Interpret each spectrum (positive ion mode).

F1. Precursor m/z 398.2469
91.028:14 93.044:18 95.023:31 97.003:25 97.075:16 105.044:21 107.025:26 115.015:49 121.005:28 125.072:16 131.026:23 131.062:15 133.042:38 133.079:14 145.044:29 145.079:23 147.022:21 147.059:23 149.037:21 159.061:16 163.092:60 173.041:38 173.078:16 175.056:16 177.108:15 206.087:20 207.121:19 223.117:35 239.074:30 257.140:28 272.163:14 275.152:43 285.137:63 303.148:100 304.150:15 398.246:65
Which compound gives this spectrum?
Small ions: 105.044 C6H5N2+, 97.075 C5H9N2+, 91.028 C5H3N2+. Eluted at 2.8 min.

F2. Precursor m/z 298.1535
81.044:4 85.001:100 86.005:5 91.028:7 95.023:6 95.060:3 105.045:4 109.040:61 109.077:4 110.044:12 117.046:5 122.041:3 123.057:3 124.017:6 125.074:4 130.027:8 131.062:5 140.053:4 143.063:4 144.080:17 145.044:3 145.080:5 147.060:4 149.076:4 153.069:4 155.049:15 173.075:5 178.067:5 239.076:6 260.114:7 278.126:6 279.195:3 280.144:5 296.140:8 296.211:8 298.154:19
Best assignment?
Small ions: 144.080 C10H10N+, 109.040 C5H5N2O+, 95.023 C4H3N2O+, 91.028 C5H3N2+. Eluted at 2.9 min.

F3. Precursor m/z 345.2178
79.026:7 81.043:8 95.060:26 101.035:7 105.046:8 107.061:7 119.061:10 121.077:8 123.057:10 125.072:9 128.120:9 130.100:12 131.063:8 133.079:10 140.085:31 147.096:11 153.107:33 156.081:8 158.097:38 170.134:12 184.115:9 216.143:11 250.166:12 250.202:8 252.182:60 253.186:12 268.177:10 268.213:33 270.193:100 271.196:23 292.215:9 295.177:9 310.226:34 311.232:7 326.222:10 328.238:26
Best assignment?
Likely formula C20H28N2O3 ([M+H]+, ion C20H29N2O3+). Eluted at 2.9 min.

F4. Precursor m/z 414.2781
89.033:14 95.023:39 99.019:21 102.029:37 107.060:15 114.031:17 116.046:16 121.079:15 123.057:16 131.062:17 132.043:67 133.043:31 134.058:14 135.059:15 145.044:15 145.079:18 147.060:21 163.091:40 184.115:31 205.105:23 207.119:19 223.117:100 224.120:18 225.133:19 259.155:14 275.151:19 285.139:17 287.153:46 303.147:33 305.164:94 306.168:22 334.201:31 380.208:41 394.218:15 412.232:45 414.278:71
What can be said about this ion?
Small ions: 107.060 C6H7N2+, 99.019 C3H3N2O2+. Eluted at 3.0 min.

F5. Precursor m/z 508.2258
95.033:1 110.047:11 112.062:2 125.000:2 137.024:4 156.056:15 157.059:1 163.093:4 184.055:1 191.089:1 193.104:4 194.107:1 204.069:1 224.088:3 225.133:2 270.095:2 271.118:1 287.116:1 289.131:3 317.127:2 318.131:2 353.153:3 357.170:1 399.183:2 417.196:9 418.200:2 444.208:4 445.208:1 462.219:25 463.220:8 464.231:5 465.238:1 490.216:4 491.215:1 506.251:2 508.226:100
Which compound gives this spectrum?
Precursor loses H2O to 490.216, CH2O2 to 462.219, CH2O2 + H2O to 444.208. Eluted at 3.0 min.

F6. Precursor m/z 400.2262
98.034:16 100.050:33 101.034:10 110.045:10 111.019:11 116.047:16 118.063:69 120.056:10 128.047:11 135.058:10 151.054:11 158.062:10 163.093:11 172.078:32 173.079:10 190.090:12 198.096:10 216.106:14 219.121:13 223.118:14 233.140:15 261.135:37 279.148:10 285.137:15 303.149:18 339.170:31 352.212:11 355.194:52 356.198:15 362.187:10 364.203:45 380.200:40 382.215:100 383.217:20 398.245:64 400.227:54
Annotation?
Precursor loses H2O to 382.215, 2 H2O to 364.203. Small ions: 111.019 C4H3N2O2+, 100.050 C3H6N3O+. Eluted at 3.0 min.

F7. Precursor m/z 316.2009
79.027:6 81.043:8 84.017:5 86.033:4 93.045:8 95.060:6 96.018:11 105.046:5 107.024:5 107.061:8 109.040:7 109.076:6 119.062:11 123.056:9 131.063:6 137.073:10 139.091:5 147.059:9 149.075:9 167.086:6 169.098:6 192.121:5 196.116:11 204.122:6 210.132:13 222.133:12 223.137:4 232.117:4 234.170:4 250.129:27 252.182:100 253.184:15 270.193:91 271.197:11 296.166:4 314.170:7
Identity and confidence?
Small ions: 109.076 C6H9N2+, 109.040 C5H5N2O+, 95.060 C5H7N2+, 93.045 C5H5N2+. Eluted at 3.0 min.

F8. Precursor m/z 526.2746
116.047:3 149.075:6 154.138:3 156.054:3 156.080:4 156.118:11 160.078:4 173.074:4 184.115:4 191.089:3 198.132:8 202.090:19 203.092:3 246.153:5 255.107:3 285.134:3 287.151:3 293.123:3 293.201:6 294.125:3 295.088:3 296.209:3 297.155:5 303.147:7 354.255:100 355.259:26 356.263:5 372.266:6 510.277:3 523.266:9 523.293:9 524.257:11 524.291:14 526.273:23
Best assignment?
Tentative formulas, best first: C29H40N3O4S+, score 0.11. Eluted at 3.0 min.

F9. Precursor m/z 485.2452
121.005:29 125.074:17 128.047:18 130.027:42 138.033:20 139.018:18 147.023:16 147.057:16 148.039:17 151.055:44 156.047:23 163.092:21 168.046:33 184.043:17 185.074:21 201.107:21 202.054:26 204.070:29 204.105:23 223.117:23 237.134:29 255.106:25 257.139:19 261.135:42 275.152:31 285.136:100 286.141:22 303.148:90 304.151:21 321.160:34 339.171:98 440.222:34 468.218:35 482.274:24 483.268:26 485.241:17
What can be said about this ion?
Precursor loses NH3 to 468.218, CH3NO to 440.222. Eluted at 3.0 min.

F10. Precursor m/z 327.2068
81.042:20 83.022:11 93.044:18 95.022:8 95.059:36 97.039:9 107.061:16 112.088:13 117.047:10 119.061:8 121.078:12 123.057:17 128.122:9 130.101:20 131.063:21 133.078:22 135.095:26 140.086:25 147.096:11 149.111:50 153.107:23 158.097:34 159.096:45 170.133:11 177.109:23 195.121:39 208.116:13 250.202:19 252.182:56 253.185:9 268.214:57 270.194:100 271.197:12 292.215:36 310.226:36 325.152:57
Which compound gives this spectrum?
Small ions: 158.097 C11H12N+, 119.061 C7H7N2+. Eluted at 3.1 min.

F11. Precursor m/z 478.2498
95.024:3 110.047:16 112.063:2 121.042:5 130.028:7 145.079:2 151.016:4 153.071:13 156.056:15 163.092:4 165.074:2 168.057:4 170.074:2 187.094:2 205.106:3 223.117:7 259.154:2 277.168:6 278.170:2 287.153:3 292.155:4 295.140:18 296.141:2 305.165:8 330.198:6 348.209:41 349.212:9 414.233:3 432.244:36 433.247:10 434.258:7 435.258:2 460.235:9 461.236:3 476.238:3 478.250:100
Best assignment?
Precursor loses CO2 to 434.258, CH2O2 to 432.244. Small ions: 153.071 C12H9+, 95.024 C4H3N2O+. Eluted at 3.1 min.

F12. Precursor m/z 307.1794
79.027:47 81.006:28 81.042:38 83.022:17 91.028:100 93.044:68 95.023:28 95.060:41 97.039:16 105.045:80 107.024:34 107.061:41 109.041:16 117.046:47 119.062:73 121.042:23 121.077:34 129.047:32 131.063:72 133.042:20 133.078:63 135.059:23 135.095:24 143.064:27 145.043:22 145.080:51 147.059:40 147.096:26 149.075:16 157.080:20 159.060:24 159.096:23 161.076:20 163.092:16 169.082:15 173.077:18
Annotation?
Small ions: 107.061 C6H7N2+, 105.045 C6H5N2+, 97.039 C4H5N2O+, 95.060 C5H7N2+. Eluted at 3.2 min.

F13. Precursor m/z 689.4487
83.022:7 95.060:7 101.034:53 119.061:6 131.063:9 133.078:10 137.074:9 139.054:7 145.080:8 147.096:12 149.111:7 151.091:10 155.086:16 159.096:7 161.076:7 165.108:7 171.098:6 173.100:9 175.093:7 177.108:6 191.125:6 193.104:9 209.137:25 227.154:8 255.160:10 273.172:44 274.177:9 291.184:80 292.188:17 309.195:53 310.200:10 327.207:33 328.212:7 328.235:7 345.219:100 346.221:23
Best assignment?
Small ions: 155.086 C12H11+, 101.034 C3H5N2O2+, 95.060 C5H7N2+. Eluted at 3.2 min.

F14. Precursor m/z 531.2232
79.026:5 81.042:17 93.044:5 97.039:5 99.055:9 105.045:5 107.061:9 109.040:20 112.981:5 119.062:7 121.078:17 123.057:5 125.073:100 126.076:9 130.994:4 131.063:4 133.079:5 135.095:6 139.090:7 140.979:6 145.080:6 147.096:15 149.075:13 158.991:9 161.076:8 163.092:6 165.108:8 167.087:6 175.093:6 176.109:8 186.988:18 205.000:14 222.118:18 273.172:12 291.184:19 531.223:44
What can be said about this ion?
Small ions: 109.040 C5H5N2O+, 107.061 C6H7N2+, 99.055 C4H7N2O+, 97.039 C4H5N2O+. Eluted at 3.3 min.

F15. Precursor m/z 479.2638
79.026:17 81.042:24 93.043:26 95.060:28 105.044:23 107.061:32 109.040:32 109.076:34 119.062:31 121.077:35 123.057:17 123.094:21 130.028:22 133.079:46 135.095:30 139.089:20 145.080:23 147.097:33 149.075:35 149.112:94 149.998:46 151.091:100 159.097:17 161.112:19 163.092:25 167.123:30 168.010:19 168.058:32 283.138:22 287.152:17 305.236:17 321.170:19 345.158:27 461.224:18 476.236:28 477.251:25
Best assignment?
Small ions: 109.076 C6H9N2+, 109.040 C5H5N2O+, 105.044 C6H5N2+, 95.060 C5H7N2+. Eluted at 3.3 min.

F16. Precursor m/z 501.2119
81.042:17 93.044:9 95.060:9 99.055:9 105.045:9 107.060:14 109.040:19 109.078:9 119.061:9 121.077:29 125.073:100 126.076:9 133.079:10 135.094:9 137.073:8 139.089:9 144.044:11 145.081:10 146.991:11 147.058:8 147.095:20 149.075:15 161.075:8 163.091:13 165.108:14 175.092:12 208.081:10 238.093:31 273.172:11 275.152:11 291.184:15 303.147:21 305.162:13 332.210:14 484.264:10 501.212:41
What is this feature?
Small ions: 109.040 C5H5N2O+, 107.060 C6H7N2+, 99.055 C4H7N2O+, 95.060 C5H7N2+, 93.044 C5H5N2+. Eluted at 3.4 min.

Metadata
Source: Cantharellus cascadensis
Instrument: impact HD
Run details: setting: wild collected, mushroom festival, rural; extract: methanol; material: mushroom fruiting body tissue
Study: Mount Pisgah Mushrooms 2019 Samples
